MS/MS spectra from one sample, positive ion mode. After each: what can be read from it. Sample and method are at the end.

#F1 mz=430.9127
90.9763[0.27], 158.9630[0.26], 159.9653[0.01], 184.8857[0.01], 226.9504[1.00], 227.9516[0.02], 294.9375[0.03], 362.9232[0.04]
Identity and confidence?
Reads as inorganic or metal-containing ion. Retention time: 11.1 min.

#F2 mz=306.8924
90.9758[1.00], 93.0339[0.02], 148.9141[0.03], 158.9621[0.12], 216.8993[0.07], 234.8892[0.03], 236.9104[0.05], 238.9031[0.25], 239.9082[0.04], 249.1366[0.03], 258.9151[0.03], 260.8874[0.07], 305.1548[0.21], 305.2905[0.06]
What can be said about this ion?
Reads as inorganic or metal-containing ion. Retention time: 11.1 min.

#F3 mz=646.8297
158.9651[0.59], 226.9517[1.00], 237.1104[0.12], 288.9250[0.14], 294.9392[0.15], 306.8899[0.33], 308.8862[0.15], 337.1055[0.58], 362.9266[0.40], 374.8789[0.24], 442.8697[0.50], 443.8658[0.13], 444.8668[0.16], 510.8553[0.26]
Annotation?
Reads as inorganic or metal-containing ion. Retention time: 11.1 min.

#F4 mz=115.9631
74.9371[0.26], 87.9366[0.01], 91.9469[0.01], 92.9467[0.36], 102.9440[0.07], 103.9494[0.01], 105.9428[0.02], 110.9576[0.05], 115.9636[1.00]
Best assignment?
Reads as inorganic or metal-containing ion. This scan alone may not settle the call. Retention time: 11.1 min.

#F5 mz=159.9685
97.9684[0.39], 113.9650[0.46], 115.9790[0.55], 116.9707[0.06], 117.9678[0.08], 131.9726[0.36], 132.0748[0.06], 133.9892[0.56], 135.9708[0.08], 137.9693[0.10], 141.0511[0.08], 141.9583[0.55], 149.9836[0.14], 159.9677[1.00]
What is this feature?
Reads as inorganic or metal-containing ion. Retention time: 11.1 min.

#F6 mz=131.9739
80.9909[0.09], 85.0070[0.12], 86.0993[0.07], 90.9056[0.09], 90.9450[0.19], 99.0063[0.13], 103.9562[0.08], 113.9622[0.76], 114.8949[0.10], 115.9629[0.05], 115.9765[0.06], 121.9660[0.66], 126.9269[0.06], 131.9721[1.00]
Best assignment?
Reads as inorganic or metal-containing ion. Retention time: 11.1 min.

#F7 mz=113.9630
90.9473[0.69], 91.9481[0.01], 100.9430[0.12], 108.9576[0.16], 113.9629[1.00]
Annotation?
Reads as inorganic or metal-containing ion. Retention time: 11.2 min.

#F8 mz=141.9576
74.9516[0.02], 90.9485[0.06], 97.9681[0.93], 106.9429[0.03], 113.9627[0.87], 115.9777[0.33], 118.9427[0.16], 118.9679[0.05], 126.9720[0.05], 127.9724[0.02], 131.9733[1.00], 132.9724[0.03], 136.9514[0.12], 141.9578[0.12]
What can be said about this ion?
Reads as inorganic or metal-containing ion. Retention time: 11.2 min.

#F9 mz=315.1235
105.0343[0.13] = C7H5O+ benzoyl, 149.0592[1.00] = C9H9O2+ (piece *CCOC(=O)c1ccccc1), 150.0598[0.19], 151.0616[0.05], 174.8995[0.04], 192.9058[0.04], 234.8913[0.03], 246.8280[0.04], 248.9003[0.04], 266.9086[0.09], 267.8885[0.03], 267.9191[0.05], 291.8853[0.03], 292.8651[0.06]
Annotation?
[M+H]+ of C18H18O5, probably Diethylene glycol dibenzoate, O=C(OCCOCCOC(=O)c1ccccc1)c1ccccc1. This scan alone may not settle the call. Retention time: 11.2 min.
Candidates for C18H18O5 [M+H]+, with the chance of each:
0.83 Diethylene glycol dibenzoate, O=C(OCCOCCOC(=O)c1ccccc1)c1ccccc1
0.17 something else

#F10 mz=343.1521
105.0326[0.24] = C7H5O+, 109.1046[0.04], 118.9172[0.04], 163.0751[1.00] = C10H11O2+, 164.0758[0.11], 239.0427[0.04], 246.8578[0.04], 252.8939[0.05], 254.8486[0.08], 272.8663[0.07], 299.3478[0.06], 299.9165[0.05], 302.8614[0.04], 322.3903[0.05]
What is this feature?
[M+H]+ of C20H22O5; a weak lead is Di(propylene glycol) dibenzoate, CC(COCC(C)OC(=O)c1ccccc1)OC(=O)c1ccccc1 or something close to it. Retention time: 11.3 min.
Candidates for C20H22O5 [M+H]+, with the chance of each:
0.43 Di(propylene glycol) dibenzoate, CC(COCC(C)OC(=O)c1ccccc1)OC(=O)c1ccccc1
0.57 something else

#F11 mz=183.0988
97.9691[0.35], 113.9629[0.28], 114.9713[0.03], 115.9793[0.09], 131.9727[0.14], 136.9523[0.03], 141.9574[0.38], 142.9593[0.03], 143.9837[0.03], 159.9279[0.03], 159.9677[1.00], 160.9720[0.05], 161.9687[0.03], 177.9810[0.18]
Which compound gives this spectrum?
Reads as inorganic or metal-containing ion. Retention time: 11.4 min.

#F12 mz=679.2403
145.0299[0.06], 157.0479[0.08], 159.9657[0.09], 192.2460[0.12], 337.1015[0.61], 338.1059[0.08], 365.1371[1.00], 366.1372[0.13], 390.2958[0.07], 474.4473[0.08], 494.1811[0.07] = C28H24N5O4+, 502.7410[0.06], 583.4056[0.08], 641.6956[0.09]
Which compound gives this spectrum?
Tentative composition C35H35N8O5S+. This scan alone may not settle the call. Retention time: 11.7 min.
Candidates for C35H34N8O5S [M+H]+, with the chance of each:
0.13 [C-]#[N+]C(=Cc1cc2c(s1)-c1ccc(N(C)CCOC(=O)NCc3ccc(COc4nc(N)nc5nc[nH]c45)cc3)cc1C2(C)C)C(=O)OC
0.07 COC(=O)C(C#N)=Cc1cc2c(s1)-c1ccc(N(C)CCOC(=O)NCc3ccc(COc4nc(N)nc5nc[nH]c45)cc3)cc1C2(C)C
0.80 something else

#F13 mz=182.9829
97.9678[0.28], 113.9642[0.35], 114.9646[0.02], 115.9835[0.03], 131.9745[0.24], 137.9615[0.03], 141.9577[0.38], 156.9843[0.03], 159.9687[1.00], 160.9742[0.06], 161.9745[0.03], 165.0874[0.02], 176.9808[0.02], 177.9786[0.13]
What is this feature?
Reads as inorganic or metal-containing ion. Retention time: 12.0 min.

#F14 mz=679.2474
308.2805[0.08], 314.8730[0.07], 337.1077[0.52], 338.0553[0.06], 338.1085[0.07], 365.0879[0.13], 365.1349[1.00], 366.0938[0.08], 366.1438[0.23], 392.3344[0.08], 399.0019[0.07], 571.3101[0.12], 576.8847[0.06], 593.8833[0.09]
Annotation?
Tentative composition C35H35N8O5S+. This scan alone may not settle the call. Retention time: 12.1 min.
Candidates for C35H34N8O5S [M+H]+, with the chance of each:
0.19 [C-]#[N+]C(=Cc1cc2c(s1)-c1ccc(N(C)CCOC(=O)NCc3ccc(COc4nc(N)nc5nc[nH]c45)cc3)cc1C2(C)C)C(=O)OC
0.07 COC(=O)C(C#N)=Cc1cc2c(s1)-c1ccc(N(C)CCOC(=O)NCc3ccc(COc4nc(N)nc5nc[nH]c45)cc3)cc1C2(C)C
0.74 something else

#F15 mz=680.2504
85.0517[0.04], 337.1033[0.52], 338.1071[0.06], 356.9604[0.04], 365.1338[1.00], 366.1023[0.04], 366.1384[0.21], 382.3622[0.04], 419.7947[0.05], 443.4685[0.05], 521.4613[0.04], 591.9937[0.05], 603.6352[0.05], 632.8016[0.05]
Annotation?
Tentative composition C35H35N8O5S+. What was isolated is the M+1 isotope of that ion. Retention time: 12.1 min.

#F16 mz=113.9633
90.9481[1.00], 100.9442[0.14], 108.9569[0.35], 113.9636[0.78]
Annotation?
Reads as iron adduct ion (FeC2H4NO+). This scan alone may not settle the call. Retention time: 12.4 min.

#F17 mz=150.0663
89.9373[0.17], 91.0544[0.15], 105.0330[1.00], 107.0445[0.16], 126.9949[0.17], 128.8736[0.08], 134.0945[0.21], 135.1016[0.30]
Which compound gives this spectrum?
Composition C7H8N3O+; not identified further. This scan alone may not settle the call. Retention time: 12.5 min.

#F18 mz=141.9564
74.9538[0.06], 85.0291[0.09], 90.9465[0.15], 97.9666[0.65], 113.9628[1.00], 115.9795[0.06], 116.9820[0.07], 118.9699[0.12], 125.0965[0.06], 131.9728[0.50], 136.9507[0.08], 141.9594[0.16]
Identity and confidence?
Reads as inorganic or metal-containing ion. Retention time: 12.5 min.

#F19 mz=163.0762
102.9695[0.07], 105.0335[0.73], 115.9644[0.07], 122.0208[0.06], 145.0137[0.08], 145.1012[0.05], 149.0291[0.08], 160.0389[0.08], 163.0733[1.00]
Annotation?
Formula candidates: C10H11O2+ (score 0.18, explains 32%). Retention time: 12.8 min.

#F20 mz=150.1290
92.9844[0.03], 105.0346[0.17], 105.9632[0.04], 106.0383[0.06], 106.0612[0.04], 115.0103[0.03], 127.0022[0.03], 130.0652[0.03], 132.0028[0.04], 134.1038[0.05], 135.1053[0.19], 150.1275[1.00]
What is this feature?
Unassigned. Retention time: 12.8 min.

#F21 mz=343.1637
105.0340[0.21] = C7H5O+, 106.0328[0.04], 163.0426[0.03], 163.0753[1.00] = C10H11O2+, 164.0798[0.12], 178.9373[0.04], 217.9815[0.03], 222.8717[0.03], 225.1097[0.04], 234.9803[0.03], 239.0043[0.03], 266.9587[0.03], 283.2559[0.04], 283.7946[0.03]
What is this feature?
Ion C19H23N2O4+, likely [M+H]+ of C19H22N2O4; structure open. This scan alone may not settle the call. Retention time: 12.8 min.

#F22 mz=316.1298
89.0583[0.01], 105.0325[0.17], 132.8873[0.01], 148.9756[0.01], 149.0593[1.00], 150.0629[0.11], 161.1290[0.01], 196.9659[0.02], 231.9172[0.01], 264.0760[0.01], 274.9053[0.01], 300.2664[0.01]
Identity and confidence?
Formula candidates: C16H18N3O4+ (score 0.45, explains 75%). Retention time: 12.9 min.

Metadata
Organism or sample type: Homo sapiens
Acquired on: maXis
Material: feces
Dataset: Danone fermentation study
Repository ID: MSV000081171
